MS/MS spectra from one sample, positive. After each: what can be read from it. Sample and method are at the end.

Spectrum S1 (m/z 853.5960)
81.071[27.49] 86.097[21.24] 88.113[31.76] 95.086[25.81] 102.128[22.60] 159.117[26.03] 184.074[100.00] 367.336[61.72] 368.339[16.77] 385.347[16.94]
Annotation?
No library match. Formula: undetermined. Small ions: 159.117 C12H15+, 102.128 C6H16N+, 95.086 C7H11+, 88.113 C5H14N+, 86.097 C5H12N+, 81.071 C6H9+. Retention time: 11.4 min.

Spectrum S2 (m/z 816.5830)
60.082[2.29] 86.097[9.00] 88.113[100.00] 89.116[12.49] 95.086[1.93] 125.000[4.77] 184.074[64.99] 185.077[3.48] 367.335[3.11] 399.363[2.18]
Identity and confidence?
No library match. Formula: undetermined. Small ions: 88.113 C5H14N+, 86.097 C5H12N+. Retention time: 11.4 min.

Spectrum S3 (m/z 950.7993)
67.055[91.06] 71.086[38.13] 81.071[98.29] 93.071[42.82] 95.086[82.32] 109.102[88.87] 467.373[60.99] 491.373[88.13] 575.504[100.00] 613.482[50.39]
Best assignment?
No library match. Formula: undetermined. Small ions: 109.102 C8H13+, 95.086 C7H11+, 93.071 C7H9+, 81.071 C6H9+, 71.086 C5H11+, 67.055 C5H7+. Retention time: 11.4 min.

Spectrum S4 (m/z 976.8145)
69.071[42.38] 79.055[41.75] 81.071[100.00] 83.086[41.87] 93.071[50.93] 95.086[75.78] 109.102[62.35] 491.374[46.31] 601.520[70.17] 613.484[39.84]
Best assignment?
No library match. Formula: undetermined. Small ions: 109.102 C8H13+, 95.086 C7H11+, 93.071 C7H9+, 83.086 C6H11+, 81.071 C6H9+, 79.055 C6H7+, 69.071 C5H9+. Retention time: 11.4 min.

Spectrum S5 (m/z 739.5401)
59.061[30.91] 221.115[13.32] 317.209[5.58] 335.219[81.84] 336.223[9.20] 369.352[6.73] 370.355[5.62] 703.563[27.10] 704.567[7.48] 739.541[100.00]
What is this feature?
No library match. Formula: undetermined. Small ions: 59.061 C2H7N2+. Retention time: 11.4 min.

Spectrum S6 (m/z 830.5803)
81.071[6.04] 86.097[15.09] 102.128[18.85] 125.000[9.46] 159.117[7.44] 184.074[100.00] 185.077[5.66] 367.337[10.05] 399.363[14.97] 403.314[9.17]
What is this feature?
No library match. Formula: undetermined. Small ions: 159.117 C12H15+, 102.128 C6H16N+, 86.097 C5H12N+, 81.071 C6H9+. Retention time: 11.4 min.

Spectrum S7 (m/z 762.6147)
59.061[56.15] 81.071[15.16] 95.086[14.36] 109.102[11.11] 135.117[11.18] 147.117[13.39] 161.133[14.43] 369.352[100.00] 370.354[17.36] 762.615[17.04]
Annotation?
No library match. Formula: undetermined. Small ions: 161.133 C12H17+, 147.117 C11H15+, 135.117 C10H15+, 109.102 C8H13+, 95.086 C7H11+, 81.071 C6H9+, 59.061 C2H7N2+. Retention time: 11.4 min.

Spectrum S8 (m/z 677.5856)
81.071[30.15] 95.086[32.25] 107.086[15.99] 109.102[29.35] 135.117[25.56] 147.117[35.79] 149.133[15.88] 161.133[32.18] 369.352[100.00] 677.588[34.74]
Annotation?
Ion formula probably C46H77O3+. (p = 0.58). Retention time: 11.5 min.
Assigned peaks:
- 677.588: C46H77O3+ precursor
- 369.352: C27H45+
- 161.133: C12H17+
- 149.133: C11H17+
- 147.117: C11H15+
- 135.117: C10H15+
- 109.102: C8H13+
- 107.086: C8H11+
- 95.086: C7H11+
- 81.071: C6H9+
Possible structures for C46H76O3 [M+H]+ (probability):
- CCCCCCc1oc(CCCCCCC(=O)OC2CCC3(C)C(=CCC4C3CCC3(C)C(C(C)CCCC(C)C)CCC43)C2)c(C)c1C 0.11
- CCCCc1oc(CCCCCCCCC(=O)OC2CCC3(C)C(=CCC4C3CCC3(C)C(C(C)CCCC(C)C)CCC43)C2)c(C)c1C 0.05
- none of these 0.84

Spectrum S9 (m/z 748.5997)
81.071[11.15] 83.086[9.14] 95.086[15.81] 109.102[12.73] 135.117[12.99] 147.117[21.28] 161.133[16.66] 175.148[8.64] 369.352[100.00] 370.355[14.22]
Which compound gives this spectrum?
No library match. Formula candidates: C52H78NO2+, score 0.09. Small ions: 161.133 C12H17+, 147.117 C11H15+, 135.117 C10H15+, 109.102 C8H13+, 95.086 C7H11+, 83.086 C6H11+, 81.071 C6H9+. Retention time: 11.5 min.

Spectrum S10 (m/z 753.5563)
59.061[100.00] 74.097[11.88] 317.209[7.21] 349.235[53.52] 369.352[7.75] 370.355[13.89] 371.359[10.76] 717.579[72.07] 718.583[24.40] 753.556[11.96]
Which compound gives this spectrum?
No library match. Formula: undetermined. Small ions: 74.097 C4H12N+, 59.061 C2H7N2+. Retention time: 11.5 min.

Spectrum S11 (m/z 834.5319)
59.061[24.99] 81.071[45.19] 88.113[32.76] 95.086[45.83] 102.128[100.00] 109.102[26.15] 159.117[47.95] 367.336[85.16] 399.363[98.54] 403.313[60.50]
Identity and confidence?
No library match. Formula: undetermined. Small ions: 159.117 C12H15+, 109.102 C8H13+, 102.128 C6H16N+, 95.086 C7H11+, 88.113 C5H14N+, 81.071 C6H9+, 59.061 C2H7N2+. Retention time: 11.5 min.

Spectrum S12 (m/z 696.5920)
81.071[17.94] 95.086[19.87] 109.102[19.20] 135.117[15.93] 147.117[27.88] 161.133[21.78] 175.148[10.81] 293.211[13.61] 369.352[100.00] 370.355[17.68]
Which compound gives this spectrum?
Ion C45H78NO4+, likely [M+NH4]+ of C45H74O4; structure open. Likely class: Steroids and steroid derivatives. (p = 0.87). Retention time: 11.5 min.
Assigned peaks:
- 369.352: C27H45+
- 293.211: C18H29O3+
- 175.148: C13H19+
- 161.133: C12H17+
- 147.117: C11H15+
- 135.117: C10H15+
- 109.102: C8H13+
- 95.086: C7H11+
- 81.071: C6H9+

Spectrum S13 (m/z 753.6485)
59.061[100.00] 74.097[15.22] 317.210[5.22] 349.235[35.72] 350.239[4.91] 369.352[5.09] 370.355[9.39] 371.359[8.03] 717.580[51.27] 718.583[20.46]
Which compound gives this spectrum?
Ion formula probably C48H85N2O4+. Another ion of the same compound would help confirm this. (p = 0.84). Retention time: 11.5 min.
Assigned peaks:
- 369.352: C27H45+
- 74.097: C4H12N+
- 59.061: C2H7N2+

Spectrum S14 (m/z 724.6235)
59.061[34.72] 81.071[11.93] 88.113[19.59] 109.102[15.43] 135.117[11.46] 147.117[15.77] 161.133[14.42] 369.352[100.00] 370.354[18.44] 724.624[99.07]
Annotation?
Ion C47H82NO4+, likely [M+NH4]+ of C47H78O4; structure open. Likely class: Steroids and steroid derivatives. (p = 0.86). Retention time: 11.5 min.
Assigned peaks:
- 724.624: C47H82NO4+ precursor
- 369.352: C27H45+
- 161.133: C12H17+
- 147.117: C11H15+
- 135.117: C10H15+
- 109.102: C8H13+
- 81.071: C6H9+

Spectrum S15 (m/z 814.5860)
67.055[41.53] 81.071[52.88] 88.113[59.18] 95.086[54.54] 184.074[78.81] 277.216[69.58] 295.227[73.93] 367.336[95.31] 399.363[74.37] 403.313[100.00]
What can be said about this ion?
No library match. Formula: undetermined. Small ions: 95.086 C7H11+, 88.113 C5H14N+, 81.071 C6H9+, 67.055 C5H7+. Retention time: 11.5 min.

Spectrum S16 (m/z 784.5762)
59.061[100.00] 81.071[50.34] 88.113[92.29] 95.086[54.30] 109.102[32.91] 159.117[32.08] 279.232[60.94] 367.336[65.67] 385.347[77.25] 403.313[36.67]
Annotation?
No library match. Formula: undetermined. Small ions: 159.117 C12H15+, 109.102 C8H13+, 95.086 C7H11+, 88.113 C5H14N+, 81.071 C6H9+, 59.061 C2H7N2+. Retention time: 11.5 min.

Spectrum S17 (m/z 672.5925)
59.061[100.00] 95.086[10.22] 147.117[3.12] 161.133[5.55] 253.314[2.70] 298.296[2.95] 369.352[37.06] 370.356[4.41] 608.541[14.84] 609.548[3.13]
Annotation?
Ion formula probably C41H79NNaO4+. Another ion of the same compound would help confirm this. Some main peaks are unassigned, so the spectrum may be mixed. Retention time: 11.5 min.

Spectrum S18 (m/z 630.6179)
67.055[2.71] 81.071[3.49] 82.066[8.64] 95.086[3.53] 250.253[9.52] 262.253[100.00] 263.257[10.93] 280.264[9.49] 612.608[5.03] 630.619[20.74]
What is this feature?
Likely the lipid Cer 42:2;O2 (C42H81NO3, [M+H-H2O]+). (p = 0.73). Retention time: 11.5 min.
Assigned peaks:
- 630.619: C42H80NO2+ precursor
- 612.608: C42H78NO+ loss of H2O
- 280.264: C18H34NO+
- 262.253: C18H32N+
- 250.253: C17H32N+
- 82.066: C5H8N+

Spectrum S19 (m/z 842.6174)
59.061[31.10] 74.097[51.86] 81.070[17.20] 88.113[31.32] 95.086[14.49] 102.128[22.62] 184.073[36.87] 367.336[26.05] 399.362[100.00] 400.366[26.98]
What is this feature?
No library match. Formula: undetermined. Small ions: 102.128 C6H16N+, 95.086 C7H11+, 88.113 C5H14N+, 81.070 C6H9+, 74.097 C4H12N+, 59.061 C2H7N2+. Retention time: 11.5 min.

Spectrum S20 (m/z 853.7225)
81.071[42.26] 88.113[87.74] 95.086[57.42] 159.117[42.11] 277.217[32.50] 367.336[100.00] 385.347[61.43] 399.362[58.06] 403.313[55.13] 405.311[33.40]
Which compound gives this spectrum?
Ion formula probably C53H98NaO6+. This scan alone may not settle the call. (p = 0.79). Retention time: 11.5 min.
Assigned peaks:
- 277.217: C18H29O2+
- 159.117: C12H15+
- 95.086: C7H11+
- 81.071: C6H9+

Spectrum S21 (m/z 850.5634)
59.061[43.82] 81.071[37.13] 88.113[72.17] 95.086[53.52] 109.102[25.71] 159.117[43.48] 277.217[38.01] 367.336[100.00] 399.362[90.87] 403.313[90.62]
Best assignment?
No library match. Formula: undetermined. Small ions: 159.117 C12H15+, 109.102 C8H13+, 95.086 C7H11+, 88.113 C5H14N+, 81.071 C6H9+, 59.061 C2H7N2+. Retention time: 11.5 min.

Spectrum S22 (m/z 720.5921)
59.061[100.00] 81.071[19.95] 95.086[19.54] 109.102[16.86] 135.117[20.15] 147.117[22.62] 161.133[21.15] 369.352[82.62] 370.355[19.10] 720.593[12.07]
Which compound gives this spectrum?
Ion formula probably C47H78NO4+. This spectrum alone may not be enough to confirm it. (p = 0.68). Retention time: 11.5 min.
Assigned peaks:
- 720.593: C47H78NO4+ precursor
- 369.352: C27H45+
- 161.133: C12H17+
- 147.117: C11H15+
- 135.117: C10H15+
- 109.102: C8H13+
- 95.086: C7H11+
- 81.071: C6H9+
Possible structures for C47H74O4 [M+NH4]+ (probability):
- CCCCCC(O)C=CC1C(=O)C=CC1CC=CCCCC(=O)OC1CCC2(C)C(=CCC3C2CCC2(C)C(C(C)CCCC(C)C)CCC32)C1 0.47
- none of these 0.53

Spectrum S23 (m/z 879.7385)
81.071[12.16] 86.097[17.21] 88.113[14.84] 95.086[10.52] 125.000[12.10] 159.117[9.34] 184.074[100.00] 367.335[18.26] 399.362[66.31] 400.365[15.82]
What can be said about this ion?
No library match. Formula: undetermined. Small ions: 159.117 C12H15+, 95.086 C7H11+, 88.113 C5H14N+, 86.097 C5H12N+, 81.071 C6H9+. Retention time: 11.5 min.

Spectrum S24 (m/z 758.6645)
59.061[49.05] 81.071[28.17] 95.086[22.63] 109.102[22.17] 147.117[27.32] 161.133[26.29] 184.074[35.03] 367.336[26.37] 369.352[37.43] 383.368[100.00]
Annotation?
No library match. Formula: undetermined. Small ions: 161.133 C12H17+, 147.117 C11H15+, 109.102 C8H13+, 95.086 C7H11+, 81.071 C6H9+, 59.061 C2H7N2+. Retention time: 11.5 min.

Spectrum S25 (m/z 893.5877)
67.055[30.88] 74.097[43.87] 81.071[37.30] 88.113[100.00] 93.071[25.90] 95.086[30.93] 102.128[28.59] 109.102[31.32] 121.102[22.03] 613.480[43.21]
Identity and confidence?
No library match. Formula: undetermined. Small ions: 121.102 C9H13+, 109.102 C8H13+, 102.128 C6H16N+, 95.086 C7H11+, 93.071 C7H9+, 88.113 C5H14N+, 81.071 C6H9+, 74.097 C4H12N+, 67.055 C5H7+. Retention time: 11.6 min.

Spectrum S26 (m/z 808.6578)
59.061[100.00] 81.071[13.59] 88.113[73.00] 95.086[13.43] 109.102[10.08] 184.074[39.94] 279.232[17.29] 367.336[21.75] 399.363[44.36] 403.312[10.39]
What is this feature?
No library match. Formula: undetermined. Small ions: 109.102 C8H13+, 95.086 C7H11+, 88.113 C5H14N+, 81.071 C6H9+, 59.061 C2H7N2+. Retention time: 11.6 min.

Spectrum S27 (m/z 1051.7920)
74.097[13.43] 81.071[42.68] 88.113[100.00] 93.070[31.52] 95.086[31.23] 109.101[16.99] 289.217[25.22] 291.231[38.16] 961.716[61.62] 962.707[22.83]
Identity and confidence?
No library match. Formula: undetermined. Small ions: 109.101 C8H13+, 95.086 C7H11+, 93.070 C7H9+, 88.113 C5H14N+, 81.071 C6H9+, 74.097 C4H12N+. Retention time: 11.6 min.

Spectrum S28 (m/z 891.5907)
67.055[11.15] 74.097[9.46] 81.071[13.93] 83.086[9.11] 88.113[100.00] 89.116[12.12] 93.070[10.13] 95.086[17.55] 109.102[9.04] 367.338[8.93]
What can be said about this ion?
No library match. Formula: undetermined. Small ions: 109.102 C8H13+, 95.086 C7H11+, 93.070 C7H9+, 88.113 C5H14N+, 83.086 C6H11+, 81.071 C6H9+, 74.097 C4H12N+, 67.055 C5H7+. Retention time: 11.6 min.

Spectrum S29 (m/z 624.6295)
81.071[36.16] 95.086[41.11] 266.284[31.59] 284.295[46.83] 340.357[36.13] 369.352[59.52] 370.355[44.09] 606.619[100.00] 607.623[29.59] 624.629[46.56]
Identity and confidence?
A weak lead: Cer 40:0;O2, C40H81NO3, [M+H]+. (p = 0.62). Retention time: 11.6 min.
Assigned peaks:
- 624.629: C40H82NO3+ precursor
- 606.619: C40H80NO2+ loss of H2O
- 340.357: C22H46NO+
- 284.295: C18H38NO+
- 266.284: C18H36N+
- 95.086: C7H11+
- 81.071: C6H9+

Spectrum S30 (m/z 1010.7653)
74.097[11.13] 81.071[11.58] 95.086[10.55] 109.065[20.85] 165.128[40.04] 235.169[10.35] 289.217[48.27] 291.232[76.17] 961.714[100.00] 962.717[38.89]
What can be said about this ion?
Ion formula probably C61H104NO10+. (p = 0.59). Retention time: 11.6 min.
Assigned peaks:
- 961.714: C60H97O9+ loss of CH7NO
- 291.232: C19H31O2+
- 289.217: C19H29O2+
- 235.169: C15H23O2+
- 165.128: C11H17O+
- 109.065: C7H9O+
- 95.086: C7H11+
- 81.071: C6H9+

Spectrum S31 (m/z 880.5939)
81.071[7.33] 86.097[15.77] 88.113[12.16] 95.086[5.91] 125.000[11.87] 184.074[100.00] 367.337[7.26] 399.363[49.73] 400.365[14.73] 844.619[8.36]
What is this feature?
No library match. Formula: undetermined. Small ions: 95.086 C7H11+, 88.113 C5H14N+, 86.097 C5H12N+, 81.071 C6H9+. Retention time: 11.6 min.

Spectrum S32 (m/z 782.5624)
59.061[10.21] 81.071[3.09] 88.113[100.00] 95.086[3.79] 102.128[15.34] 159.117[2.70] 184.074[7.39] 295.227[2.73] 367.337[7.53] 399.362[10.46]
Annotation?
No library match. Formula: undetermined. Small ions: 102.128 C6H16N+, 88.113 C5H14N+, 59.061 C2H7N2+. Retention time: 11.6 min.

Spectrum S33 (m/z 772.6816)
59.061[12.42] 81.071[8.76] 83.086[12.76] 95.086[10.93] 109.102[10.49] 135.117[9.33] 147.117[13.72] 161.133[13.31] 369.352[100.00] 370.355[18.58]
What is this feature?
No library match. Formula: undetermined. Small ions: 161.133 C12H17+, 147.117 C11H15+, 135.117 C10H15+, 109.102 C8H13+, 95.086 C7H11+, 83.086 C6H11+, 81.071 C6H9+, 59.061 C2H7N2+. Retention time: 11.6 min.

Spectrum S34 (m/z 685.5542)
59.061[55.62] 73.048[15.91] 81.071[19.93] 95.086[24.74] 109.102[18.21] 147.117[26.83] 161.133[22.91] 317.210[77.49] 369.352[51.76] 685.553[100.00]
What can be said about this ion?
Ion formula probably C45H74NaO3+. Another ion of the same compound would help confirm this. (p = 0.82). Retention time: 11.6 min.
Assigned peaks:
- 685.553: C45H74NaO3+ precursor
- 161.133: C12H17+
- 147.117: C11H15+
- 109.102: C8H13+
- 95.086: C7H11+
- 81.071: C6H9+

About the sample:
Source: Homo sapiens
Run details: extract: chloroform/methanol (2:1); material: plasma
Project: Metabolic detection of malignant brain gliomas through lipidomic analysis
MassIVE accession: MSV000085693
